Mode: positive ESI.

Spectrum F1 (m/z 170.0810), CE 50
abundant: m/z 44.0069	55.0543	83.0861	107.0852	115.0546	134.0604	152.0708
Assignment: Ion C8H12NO3+, likely [M+H]+ of C8H11NO3; structure open. Confidence 0.72. The spectrum may be mixed. Elutes at 177 s.
Chance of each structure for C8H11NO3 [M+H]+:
- pyridoxine, Cc1ncc(CO)c(CO)c1O (48%)
- 1-(2-hydroxy-2-methylpropyl)pyrrole-2,5-dione, CC(C)(O)CN1C(=O)C=CC1=O (4%)
- not listed (48%)
Fragment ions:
- 55.0543 = C4H7+
- 83.0861 = C6H11+ (C2HNO3 lost)
- 134.0604 = C8H8NO+ (2 H2O lost)
- 152.0708 = C8H10NO2+ (H2O lost)

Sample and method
Mass spectrometer: Thermo Orbitrap Exploris 240
Run type: pooled QC
Sample: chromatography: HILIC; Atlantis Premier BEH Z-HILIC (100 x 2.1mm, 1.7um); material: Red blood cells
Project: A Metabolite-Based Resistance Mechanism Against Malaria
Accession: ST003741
